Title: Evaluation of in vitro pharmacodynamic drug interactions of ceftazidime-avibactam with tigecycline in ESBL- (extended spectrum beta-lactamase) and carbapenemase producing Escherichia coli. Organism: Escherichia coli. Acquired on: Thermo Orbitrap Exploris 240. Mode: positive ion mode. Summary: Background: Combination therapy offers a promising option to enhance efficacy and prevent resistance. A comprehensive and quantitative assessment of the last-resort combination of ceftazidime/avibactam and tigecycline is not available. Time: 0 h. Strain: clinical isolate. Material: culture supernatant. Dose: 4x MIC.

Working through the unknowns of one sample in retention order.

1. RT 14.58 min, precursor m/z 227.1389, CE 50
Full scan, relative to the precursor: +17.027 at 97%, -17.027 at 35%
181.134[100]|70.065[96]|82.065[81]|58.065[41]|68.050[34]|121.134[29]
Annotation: Ion C11H19N2O3+, likely [M+H]+ of C11H18N2O3; structure open. Class: Carboxylic acids and derivatives. (p = 0.89).
Fragment ions: 181.134: C10H17N2O+ (CH2O2 lost); 82.065: C5H8N+; 70.065: C4H8N+; 68.050: C4H6N+; 58.065: C3H8N+

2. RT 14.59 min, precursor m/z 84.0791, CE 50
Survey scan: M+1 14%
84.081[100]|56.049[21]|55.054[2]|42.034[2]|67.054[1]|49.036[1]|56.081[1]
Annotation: Ion C5H10N+, likely [M+H]+ of C5H9N; structure open. (p = 0.87).
Fragment ions: 84.081: C5H10N+ (precursor); 67.054: C5H7+ (NH3 lost); 56.049: C3H6N+ (C2H4 lost); 55.054: C4H7+ (CH3N lost); 42.034: C2H4N+ (C3H6 lost)
Possible structures for C5H9N [M+H]+ (probability): Pentanenitrile, CCCCC#N: 0.11; 2-ethyl-3-methyl-2H-azirine, CCC1N=C1C: 0.05; 2-Methylbutyronitrile, CCC(C)C#N: 0.05; other: 0.79

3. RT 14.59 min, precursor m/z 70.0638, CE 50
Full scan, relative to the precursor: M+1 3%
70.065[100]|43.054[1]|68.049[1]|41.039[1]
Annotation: Tentative composition C4H8N+. (p = 0.88).
Fragment ions: 70.065: C4H8N+ (precursor); 43.054: C3H7+ (HCN lost); 41.039: C3H5+ (CH3N lost)

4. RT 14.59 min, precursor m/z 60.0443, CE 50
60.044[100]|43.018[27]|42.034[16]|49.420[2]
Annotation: Ion formula C2H6NO+; adduct and structure open. May be an in-source fragment. (p = 0.99).
Fragment ions: 60.044: C2H6NO+ (precursor); 43.018: C2H3O+ (NH3 lost); 42.034: C2H4N+ (H2O lost)

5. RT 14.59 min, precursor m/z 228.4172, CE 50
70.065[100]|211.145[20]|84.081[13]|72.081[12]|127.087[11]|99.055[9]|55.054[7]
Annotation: No annotation. The spectrum may be mixed.

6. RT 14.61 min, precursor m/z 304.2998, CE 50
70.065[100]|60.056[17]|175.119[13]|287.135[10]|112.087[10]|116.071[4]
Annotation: [M]+ of C21H38N; a weak lead is Benzododecinium, CCCCCCCCCCCC[N+](C)(C)Cc1ccccc1 or something close to it. (p = 0.68) The spectrum may be mixed.
Fragment ions: 70.065: C4H8N+
Possible structures for C21H38N [M]+ (probability): Benzododecinium, CCCCCCCCCCCC[N+](C)(C)Cc1ccccc1: 0.68; other: 0.32

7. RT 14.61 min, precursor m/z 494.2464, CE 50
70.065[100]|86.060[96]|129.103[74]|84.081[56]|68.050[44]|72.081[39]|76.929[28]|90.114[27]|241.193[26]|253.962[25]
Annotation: Low-mass fragments fit 129.103 C6H13N2O+, 86.060 C4H8NO+, 84.081 C5H10N+, 72.081 C4H10N+, 70.065 C4H8N+, 68.050 C4H6N+. Tentative formulas, best first: C28H36N3O3S+, score 0.32; C22H37N3NaO8+, score 0.26.

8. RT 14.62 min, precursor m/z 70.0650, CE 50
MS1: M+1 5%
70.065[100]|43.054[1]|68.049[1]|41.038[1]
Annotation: Ion formula C4H8N+; adduct and structure open. (p = 0.99).
Fragment ions: 70.065: C4H8N+ (precursor); 43.054: C3H7+ (HCN lost); 41.038: C3H5+ (CH3N lost)

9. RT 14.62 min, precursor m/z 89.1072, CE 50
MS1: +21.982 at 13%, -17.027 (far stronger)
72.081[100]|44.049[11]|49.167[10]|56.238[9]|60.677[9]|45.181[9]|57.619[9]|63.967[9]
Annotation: Ion C4H13N2+, likely [M+H]+ of C4H12N2; structure open. Class: Organonitrogen compounds. (p = 0.90).
Fragment ions: 72.081: C4H10N+ (NH3 lost); 44.049: C2H6N+ (C2H7N lost)
Possible structures for C4H12N2 [M+H]+ (probability): Putrescine, NCCCCN: 0.37; 1,1-Dimethylethylenediamine, CN(C)CCN: 0.03; N-Ethylethylenediamine, CCNCCN: 0.03; other: 0.57

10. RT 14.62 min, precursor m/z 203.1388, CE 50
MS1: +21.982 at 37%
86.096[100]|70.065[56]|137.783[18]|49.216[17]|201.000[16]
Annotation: Ion C9H19N2O3+, likely [M+H]+ of C9H18N2O3; structure open. Class: Carboxylic acids and derivatives. (p = 0.73).
Fragment ions: 86.096: C5H12N+; 70.065: C4H8N+
Possible structures for C9H18N2O3 [M+H]+ (probability): Leu-ala, CC(C)CC(N)C(=O)NC(C)C(=O)O: 0.15; Ala-Ile, CCC(C)C(NC(=O)C(C)N)C(=O)O: 0.04; other: 0.81

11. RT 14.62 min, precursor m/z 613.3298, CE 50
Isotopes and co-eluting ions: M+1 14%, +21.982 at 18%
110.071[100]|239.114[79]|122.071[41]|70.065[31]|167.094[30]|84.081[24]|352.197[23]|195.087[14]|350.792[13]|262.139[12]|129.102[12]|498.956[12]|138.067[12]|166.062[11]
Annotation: Ion C26H45N8O9+, likely [M+H]+ of C26H44N8O9; structure open. Class: Polypeptides. (p = 0.89).
Fragment ions: 239.114: C10H15N4O3+; 167.094: C9H13NO2+•; 138.067: C6H8N3O+; 129.102: C6H13N2O+; 122.071: C6H8N3+; 110.071: C5H8N3+; 84.081: C5H10N+; 70.065: C4H8N+

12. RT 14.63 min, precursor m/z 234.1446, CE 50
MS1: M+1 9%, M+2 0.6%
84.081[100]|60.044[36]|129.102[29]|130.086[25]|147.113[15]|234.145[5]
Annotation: Likely Seryl-lysine, NCCCCC(NC(=O)C(N)CO)C(=O)O or a close isomer (C9H19N3O4, [M+H]+). Class: Carboxylic acids and derivatives. (p = 0.78).
Fragment ions: 234.145: C9H20N3O4+ (precursor); 147.113: C6H15N2O2+ (C3H5NO2 lost); 130.086: C6H12NO2+; 129.102: C6H13N2O+; 84.081: C5H10N+; 60.044: C2H6NO+
Possible structures for C9H19N3O4 [M+H]+ (probability): Seryl-lysine, NCCCCC(NC(=O)C(N)CO)C(=O)O: 0.78; other: 0.22

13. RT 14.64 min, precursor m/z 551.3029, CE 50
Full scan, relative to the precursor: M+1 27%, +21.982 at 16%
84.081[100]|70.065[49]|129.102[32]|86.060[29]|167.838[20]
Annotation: Ion C22H43N6O10+, likely [2M+H]+ of C11H21N3O5; structure open. This ion alone may not settle the call. (p = 0.74).
Fragment ions: 129.102: C6H13N2O+; 86.060: C4H8NO+; 84.081: C5H10N+; 70.065: C4H8N+

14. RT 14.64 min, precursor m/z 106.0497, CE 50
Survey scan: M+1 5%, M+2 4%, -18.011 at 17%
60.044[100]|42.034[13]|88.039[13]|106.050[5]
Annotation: [M+H]+ of C3H7NO3, probably SERINE, NC(CO)C(=O)O. Class: Carboxylic acids and derivatives. (p = 0.72).
Fragment ions: 106.050: C3H8NO3+ (precursor); 88.039: C3H6NO2+ (H2O lost); 60.044: C2H6NO+ (CH2O2 lost); 42.034: C2H4N+ (CH2O2 + H2O lost)
Possible structures for C3H7NO3 [M+H]+ (probability): SERINE, NC(CO)C(=O)O: 0.72; other: 0.28

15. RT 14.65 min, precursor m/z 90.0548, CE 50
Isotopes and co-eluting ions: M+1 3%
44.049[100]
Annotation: [M+H]+ of C3H7NO2; best candidate, uncertain: Alanine, CC(N)C(=O)O. Class: Carboxylic acids and derivatives. (p = 0.51).
Fragment ions: 44.049: C2H6N+ (CH2O2 lost)
Possible structures for C3H7NO2 [M+H]+ (probability): Alanine, CC(N)C(=O)O: 0.51; Sarcosine, CNCC(=O)O: 0.13; other: 0.36
